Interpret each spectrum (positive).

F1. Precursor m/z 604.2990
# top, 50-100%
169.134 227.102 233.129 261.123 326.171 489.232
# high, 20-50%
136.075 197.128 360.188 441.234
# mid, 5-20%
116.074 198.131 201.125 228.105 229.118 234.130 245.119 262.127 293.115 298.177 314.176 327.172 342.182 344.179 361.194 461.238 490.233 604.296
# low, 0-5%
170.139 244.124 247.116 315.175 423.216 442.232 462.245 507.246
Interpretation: C29H42N5O9+; most likely C29H41N5O9 as [M+H]+. No structure assigned. This scan alone may not settle the call. (p = 0.84). tR 2.3 min.
Ranked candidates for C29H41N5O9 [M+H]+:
- 19% beta-casochemotide-1, CC(C)C(NC(=O)C1CCCN1C(=O)C(N)Cc1ccc(O)cc1)C(=O)NC(CCC(=O)O)C(=O)N1CCCC1C(=O)O
- 4% CC(C)C(NC(=O)C(CCC(=O)O)NC(=O)C1CCCN1C(=O)C(N)Cc1ccc(O)cc1)C(=O)N1CCCC1C(=O)O (in silico)
- 77% something else
Peaks:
- 136.075 = C8H10NO+
- 169.134 = C9H17N2O+
- 197.128 = C10H17N2O2+
- 201.125 = C9H17N2O3+
- 227.102 = C10H15N2O4+
- 229.118 = C10H17N2O4+
- 233.129 = C13H17N2O2+
- 244.124 = C5H18N5O6+
- 245.119 = C15H17O3+
- 261.123 = C14H17N2O3+
- 314.176 = C19H24NO3+
- 342.182 = C19H24N3O3+
- 489.232 = C24H33N4O7+
- 507.246 = C24H35N4O8+
- 604.296 = C29H42N5O9+ precursor

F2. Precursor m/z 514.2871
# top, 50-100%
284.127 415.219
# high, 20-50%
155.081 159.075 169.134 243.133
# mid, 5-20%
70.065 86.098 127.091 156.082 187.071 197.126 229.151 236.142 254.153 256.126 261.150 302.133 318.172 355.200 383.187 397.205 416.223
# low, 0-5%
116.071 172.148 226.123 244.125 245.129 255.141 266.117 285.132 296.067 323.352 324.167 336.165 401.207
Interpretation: C23H40N5O8+; most likely C23H39N5O8 as [M+H]+. No structure assigned. This scan alone may not settle the call. (p = 0.90). tR 2.3 min.
Peaks:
- 70.065 = C4H8N+
- 86.098 = C5H12N+
- 116.071 = C5H10NO2+
- 155.081 = C7H11N2O2+
- 159.075 = C6H11N2O3+
- 169.134 = C9H17N2O+
- 187.071 = C7H11N2O4+
- 226.123 = C15H16NO+
- 236.142 = C17H18N+
- 243.133 = C11H19N2O4+
- 244.125 = C5H18N5O6+
- 256.126 = C6H18N5O6+
- 261.150 = C16H21O3+
- 266.117 = C17H16NO2+
- 284.127 = C12H18N3O5+
- 318.172 = C18H24NO4+
- 397.205 = C18H29N4O6+
- 415.219 = C18H31N4O7+

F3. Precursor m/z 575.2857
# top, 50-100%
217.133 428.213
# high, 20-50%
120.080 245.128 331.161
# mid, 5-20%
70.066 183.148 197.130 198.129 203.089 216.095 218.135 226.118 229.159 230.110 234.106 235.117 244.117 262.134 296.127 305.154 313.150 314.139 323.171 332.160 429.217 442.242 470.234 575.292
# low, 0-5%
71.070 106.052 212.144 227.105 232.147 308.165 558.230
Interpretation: Best ion formula, uncertain: C27H39N6O8+. This scan alone may not settle the call. (p = 0.58). tR 2.3 min.
Ranked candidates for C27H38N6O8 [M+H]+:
- 41% NC(=O)CCC(NC(=O)C1CCCN1C(=O)C1CCCN1C(=O)C(N)Cc1ccccc1)C(=O)NC(CO)C(=O)O
- 59% something else
Peaks:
- 70.066 = C4H8N+
- 106.052 = C3H8NO3+
- 120.080 = C8H10N+
- 183.148 = C10H19N2O+
- 197.130 = C10H17N2O2+
- 198.129 = C14H16N+
- 212.144 = C15H18N+
- 217.133 = C13H17N2O+
- 226.118 = C10H16N3O3+
- 229.159 = C16H21O+
- 232.147 = C13H18N3O+
- 234.106 = C8H16N3O5+
- 245.128 = C14H17N2O2+
- 262.134 = C17H16N3+
- 308.165 = C20H22NO2+
- 470.234 = C24H32N5O5+

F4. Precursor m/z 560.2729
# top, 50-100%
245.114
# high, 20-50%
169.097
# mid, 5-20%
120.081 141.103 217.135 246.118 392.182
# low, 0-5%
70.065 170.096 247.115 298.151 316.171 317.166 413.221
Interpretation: [M+H]+ of C27H37N5O8; probably CC(N)C(=O)N1CCCC1C(=O)NC(Cc1ccccc1)C(=O)N1CCCC1C(=O)NC(CCC(=O)O)C(=O)O or a near isomer. Likely class: Polypeptides. (p = 0.78). tR 2.4 min.
Ranked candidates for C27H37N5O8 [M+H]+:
- 78% CC(N)C(=O)N1CCCC1C(=O)NC(Cc1ccccc1)C(=O)N1CCCC1C(=O)NC(CCC(=O)O)C(=O)O
- 22% something else
Peaks:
- 120.081 = C8H10N+
- 141.103 = C7H13N2O+
- 169.097 = C8H13N2O2+
- 217.135 = C13H17N2O+

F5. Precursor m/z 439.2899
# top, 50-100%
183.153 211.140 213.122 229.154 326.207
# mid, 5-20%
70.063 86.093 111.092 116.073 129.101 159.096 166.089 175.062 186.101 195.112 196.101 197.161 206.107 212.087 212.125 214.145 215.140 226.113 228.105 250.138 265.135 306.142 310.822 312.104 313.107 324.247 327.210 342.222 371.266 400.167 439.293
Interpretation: Best ion formula, uncertain: C22H39N4O5+. (p = 0.58). tR 2.4 min.
Ranked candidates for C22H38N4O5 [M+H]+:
- 6% CC(C)CC(N)C(=O)N1CCCC1C(=O)N1CCCC1C(=O)NC(CC(C)C)C(=O)O
- 4% CCC(C)C(NC(=O)C1CCCN1C(=O)C1CCCN1C(=O)C(N)CC(C)C)C(=O)O (in silico)
- 3% CCC(C)C(N)C(=O)N1CCCC1C(=O)N1CCCC1C(=O)NC(C(=O)O)C(C)CC (in silico)
- 87% something else
Peaks:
- 70.063 = C4H8N+
- 111.092 = C6H11N2+
- 129.101 = C6H13N2O+
- 186.101 = C11H12N3+
- 195.112 = C10H15N2O2+
- 211.140 = C6H19N4O4+
- 212.125 = C6H18N3O5+
- 213.122 = C10H17N2O3+
- 214.145 = C11H20NO3+
- 215.140 = C10H19N2O3+
- 229.154 = C11H21N2O3+
- 250.138 = C9H20N3O5+
- 326.207 = C16H28N3O4+
- 371.266 = C18H35N4O4+
- 439.293 = C22H39N4O5+ precursor

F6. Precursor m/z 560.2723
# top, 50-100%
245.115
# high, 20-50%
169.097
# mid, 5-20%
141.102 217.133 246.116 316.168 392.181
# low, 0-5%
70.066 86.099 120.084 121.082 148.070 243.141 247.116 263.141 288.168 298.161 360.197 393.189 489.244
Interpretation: [M+H]+ of C27H37N5O8; probably CC(N)C(=O)N1CCCC1C(=O)NC(Cc1ccccc1)C(=O)N1CCCC1C(=O)NC(CCC(=O)O)C(=O)O or a near isomer. (p = 0.74). tR 2.4 min.
Ranked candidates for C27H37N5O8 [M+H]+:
- 74% CC(N)C(=O)N1CCCC1C(=O)NC(Cc1ccccc1)C(=O)N1CCCC1C(=O)NC(CCC(=O)O)C(=O)O
- 26% something else
Peaks:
- 141.102 = C7H13N2O+
- 169.097 = C8H13N2O2+
- 217.133 = C13H17N2O+

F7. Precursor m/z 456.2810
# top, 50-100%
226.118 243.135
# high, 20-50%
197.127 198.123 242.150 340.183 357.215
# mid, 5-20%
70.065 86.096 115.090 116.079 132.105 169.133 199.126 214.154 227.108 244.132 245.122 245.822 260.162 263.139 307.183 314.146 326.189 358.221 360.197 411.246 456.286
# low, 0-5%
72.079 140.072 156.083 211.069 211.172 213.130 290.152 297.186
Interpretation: C21H38N5O6+; most likely C21H37N5O6 as [M+H]+. No structure assigned. (p = 0.80). tR 2.4 min.
Ranked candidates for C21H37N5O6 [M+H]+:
- 7% CC(C)CC(NC(=O)C(CCC(N)=O)NC(=O)C1CCCN1C(=O)C(N)C(C)C)C(=O)O (in silico)
- 4% CCC(C)C(NC(=O)C(CCC(N)=O)NC(=O)C1CCCN1C(=O)C(N)C(C)C)C(=O)O (in silico)
- 89% something else
Peaks:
- 70.065 = C4H8N+
- 72.079 = C4H10N+
- 86.096 = C5H12N+
- 140.072 = C7H10NO2+
- 169.133 = C9H17N2O+
- 197.127 = C10H17N2O2+
- 198.123 = C9H16N3O2+
- 213.130 = C15H17O+
- 214.154 = C10H20N3O2+
- 226.118 = C10H16N3O3+
- 227.108 = C15H15O2+
- 242.150 = C11H20N3O3+
- 245.122 = C9H17N4O4+
- 263.139 = C14H19N2O3+
- 314.146 = C12H20N5O5+
- 326.189 = C19H24N3O2+
- 340.183 = C16H26N3O5+
- 357.215 = C16H29N4O5+
- 456.286 = C21H38N5O6+ precursor

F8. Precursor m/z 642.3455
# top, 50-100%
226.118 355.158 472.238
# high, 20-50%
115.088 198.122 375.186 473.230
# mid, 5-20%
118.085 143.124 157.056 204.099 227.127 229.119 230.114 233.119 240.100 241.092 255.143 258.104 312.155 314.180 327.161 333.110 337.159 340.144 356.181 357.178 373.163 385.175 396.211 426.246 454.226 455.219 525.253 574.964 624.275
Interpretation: Best ion formula, uncertain: C28H48N7O10+. This scan alone may not settle the call. (p = 0.73). tR 2.4 min.
Peaks:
- 115.088 = C5H11N2O+
- 226.118 = C10H16N3O3+
- 233.119 = C14H17O3+
- 385.175 = C16H25N4O7+
- 525.253 = C24H37N4O9+

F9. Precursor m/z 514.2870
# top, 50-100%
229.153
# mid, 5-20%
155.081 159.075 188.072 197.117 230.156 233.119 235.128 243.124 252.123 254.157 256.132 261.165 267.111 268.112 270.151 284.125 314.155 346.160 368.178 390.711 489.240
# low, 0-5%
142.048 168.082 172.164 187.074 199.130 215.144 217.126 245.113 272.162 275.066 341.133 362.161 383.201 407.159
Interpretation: C23H40N5O8+; most likely C23H39N5O8 as [M+H]+. No structure assigned. This scan alone may not settle the call. (p = 0.88). tR 2.4 min.
Peaks:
- 155.081 = C7H11N2O2+
- 168.082 = C12H10N+
- 188.072 = C11H10NO2+
- 197.117 = C11H17O3+
- 215.144 = C15H19O+
- 229.153 = C11H21N2O3+
- 233.119 = C14H17O3+
- 235.128 = C9H19N2O5+
- 245.113 = C10H17N2O5+
- 254.157 = C17H20NO+
- 261.165 = C20H21+
- 270.151 = C17H20NO2+
- 275.066 = C13H11N2O5+
- 284.125 = C12H18N3O5+
- 314.155 = C10H24N3O8+
- 341.133 = C15H21N2O7+
- 346.160 = C14H24N3O7+

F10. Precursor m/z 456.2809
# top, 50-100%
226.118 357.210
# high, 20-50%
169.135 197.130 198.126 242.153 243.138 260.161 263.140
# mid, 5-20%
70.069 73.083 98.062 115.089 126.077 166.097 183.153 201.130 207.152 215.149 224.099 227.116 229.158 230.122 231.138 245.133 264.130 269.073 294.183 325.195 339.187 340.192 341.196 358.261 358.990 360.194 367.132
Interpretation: C21H38N5O6+; most likely C21H37N5O6 as [M+H]+. No structure assigned. (p = 0.79). tR 2.4 min.
Ranked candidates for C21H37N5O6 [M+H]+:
- 7% CC(C)CC(NC(=O)C(CCC(N)=O)NC(=O)C1CCCN1C(=O)C(N)C(C)C)C(=O)O (in silico)
- 4% CCC(C)C(NC(=O)C(CCC(N)=O)NC(=O)C1CCCN1C(=O)C(N)C(C)C)C(=O)O (in silico)
- 89% something else
Peaks:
- 166.097 = C8H12N3O+
- 169.135 = C9H17N2O+
- 201.130 = C14H17O+
- 207.152 = C12H19N2O+
- 215.149 = C9H19N4O2+
- 224.099 = C5H14N5O5+
- 226.118 = C10H16N3O3+
- 229.158 = C16H21O+
- 231.138 = C15H19O2+
- 242.153 = C16H20NO+
- 243.138 = C16H19O2+
- 260.161 = C11H22N3O4+
- 264.130 = C8H18N5O5+
- 357.210 = C16H29N4O5+
- 360.194 = C19H26N3O4+

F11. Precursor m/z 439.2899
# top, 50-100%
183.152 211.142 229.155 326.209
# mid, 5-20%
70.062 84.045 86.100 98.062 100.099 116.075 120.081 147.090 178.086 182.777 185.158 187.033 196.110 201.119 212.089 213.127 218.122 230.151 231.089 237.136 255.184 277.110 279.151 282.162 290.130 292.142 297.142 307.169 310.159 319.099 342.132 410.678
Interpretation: Best ion formula, uncertain: C22H39N4O5+. (p = 0.58). tR 2.4 min.
Ranked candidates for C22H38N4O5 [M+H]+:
- 6% CC(C)CC(N)C(=O)N1CCCC1C(=O)N1CCCC1C(=O)NC(CC(C)C)C(=O)O
- 4% CCC(C)C(NC(=O)C1CCCN1C(=O)C1CCCN1C(=O)C(N)CC(C)C)C(=O)O (in silico)
- 3% CCC(C)C(N)C(=O)N1CCCC1C(=O)N1CCCC1C(=O)NC(C(=O)O)C(C)CC (in silico)
- 87% something else
Peaks:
- 84.045 = C4H6NO+
- 120.081 = C8H10N+
- 147.090 = C9H11N2+
- 178.086 = C10H12NO2+
- 187.033 = C6H7N2O5+
- 196.110 = C14H14N+
- 213.127 = C15H17O+
- 229.155 = C11H21N2O3+
- 230.151 = C10H20N3O3+
- 255.184 = C12H23N4O2+
- 297.142 = C14H21N2O5+

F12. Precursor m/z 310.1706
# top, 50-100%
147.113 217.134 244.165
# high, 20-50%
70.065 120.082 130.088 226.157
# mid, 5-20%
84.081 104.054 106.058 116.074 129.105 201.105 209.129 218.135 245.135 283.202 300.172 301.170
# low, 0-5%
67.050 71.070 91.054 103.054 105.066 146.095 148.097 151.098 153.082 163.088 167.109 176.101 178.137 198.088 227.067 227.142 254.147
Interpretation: Best ion formula, uncertain: C19H21FN3+. This scan alone may not settle the call. Some main peaks are unassigned, so the spectrum may be mixed. tR 2.5 min.

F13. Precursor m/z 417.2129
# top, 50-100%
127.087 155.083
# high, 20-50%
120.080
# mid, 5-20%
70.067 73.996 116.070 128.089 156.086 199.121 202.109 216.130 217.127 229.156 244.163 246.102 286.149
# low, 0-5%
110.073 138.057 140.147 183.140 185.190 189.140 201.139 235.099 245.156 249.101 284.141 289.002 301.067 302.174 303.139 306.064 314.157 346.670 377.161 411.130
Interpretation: Best ion formula, uncertain: C21H29N4O5+. This scan alone may not settle the call. (p = 0.74). tR 2.5 min.
Ranked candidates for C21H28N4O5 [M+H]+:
- 20% NC(Cc1ccccc1)C(=O)N1CCCC1C(=O)NCC(=O)N1CCCC1C(=O)O
- 4% NCC(=O)N1CCCC1C(=O)NC(Cc1ccccc1)C(=O)N1CCCC1C(=O)O (in silico)
- 76% something else
Peaks:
- 116.070 = C5H10NO2+
- 120.080 = C8H10N+
- 127.087 = C6H11N2O+
- 155.083 = C7H11N2O2+
- 183.140 = C11H19O2+
- 189.140 = C12H17N2+
- 217.127 = C8H17N4O3+
- 229.156 = C11H21N2O3+
- 244.163 = C11H22N3O3+
- 245.156 = C16H21O2+
- 284.141 = C16H18N3O2+

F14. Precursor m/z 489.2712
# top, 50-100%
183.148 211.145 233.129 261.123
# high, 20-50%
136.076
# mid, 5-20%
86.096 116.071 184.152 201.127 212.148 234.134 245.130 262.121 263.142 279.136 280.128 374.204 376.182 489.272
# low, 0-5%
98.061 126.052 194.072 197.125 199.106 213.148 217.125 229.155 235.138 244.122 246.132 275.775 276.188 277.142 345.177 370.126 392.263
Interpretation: C25H37N4O6+; most likely C25H36N4O6 as [M+H]+. No structure assigned. This scan alone may not settle the call. (p = 0.78). tR 2.5 min.
Ranked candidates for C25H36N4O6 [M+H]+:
- 24% CC(C)CC(N)C(=O)N1CCCC1C(=O)NC(Cc1ccc(O)cc1)C(=O)N1CCCC1C(=O)O
- 4% CCC(C)C(N)C(=O)N1CCCC1C(=O)NC(Cc1ccc(O)cc1)C(=O)N1CCCC1C(=O)O (in silico)
- 72% something else
Peaks:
- 86.096 = C5H12N+
- 116.071 = C5H10NO2+
- 136.076 = C8H10NO+
- 183.148 = C10H19N2O+
- 201.127 = C14H17O+
- 211.145 = C11H19N2O2+
- 229.155 = C11H21N2O3+
- 233.129 = C13H17N2O2+
- 261.123 = C14H17N2O3+
- 280.128 = C13H18N3O4+
- 374.204 = C20H28N3O4+
- 376.182 = C19H26N3O5+
- 489.272 = C25H37N4O6+ precursor

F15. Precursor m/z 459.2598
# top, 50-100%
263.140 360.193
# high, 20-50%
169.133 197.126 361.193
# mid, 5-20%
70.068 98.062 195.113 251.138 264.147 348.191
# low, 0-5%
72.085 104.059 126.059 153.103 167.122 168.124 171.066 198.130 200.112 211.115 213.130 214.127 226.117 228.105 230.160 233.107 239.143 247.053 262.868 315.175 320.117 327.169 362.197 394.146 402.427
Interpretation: Best ion formula, uncertain: C24H35N4O5+. This scan alone may not settle the call. (p = 0.69). tR 2.5 min.
Peaks:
- 98.062 = C5H8NO+
- 169.133 = C9H17N2O+
- 195.113 = C10H15N2O2+
- 348.191 = C18H26N3O4+
- 360.193 = C19H26N3O4+
- 361.193 = C23H25N2O2+

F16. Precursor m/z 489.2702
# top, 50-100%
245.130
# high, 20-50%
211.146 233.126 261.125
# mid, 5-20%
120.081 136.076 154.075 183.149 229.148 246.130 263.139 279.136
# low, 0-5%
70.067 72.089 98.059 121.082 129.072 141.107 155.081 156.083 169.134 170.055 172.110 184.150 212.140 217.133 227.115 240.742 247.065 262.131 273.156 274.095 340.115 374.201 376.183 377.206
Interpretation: Tentatively CC(C)CC(N)C(=O)N1CCCC1C(=O)NC(Cc1ccc(O)cc1)C(=O)N1CCCC1C(=O)O or a related isomer (C25H36N4O6, [M+H]+). Likely class: Polypeptides. (p = 0.52). tR 2.5 min.
Ranked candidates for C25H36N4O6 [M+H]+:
- 18% CC(C)CC(N)C(=O)N1CCCC1C(=O)NC(Cc1ccc(O)cc1)C(=O)N1CCCC1C(=O)O
- 4% CCC(C)C(N)C(=O)N1CCCC1C(=O)NC(Cc1ccc(O)cc1)C(=O)N1CCCC1C(=O)O (in silico)
- 78% something else
Peaks:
- 120.081 = C8H10N+
- 136.076 = C8H10NO+
- 183.149 = C10H19N2O+
- 212.140 = C10H18N3O2+
- 233.126 = C8H17N4O4+
- 263.139 = C14H19N2O3+

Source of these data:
Sample origin: Pseudomonas aeruginosa
Instrument: microTOF LC
This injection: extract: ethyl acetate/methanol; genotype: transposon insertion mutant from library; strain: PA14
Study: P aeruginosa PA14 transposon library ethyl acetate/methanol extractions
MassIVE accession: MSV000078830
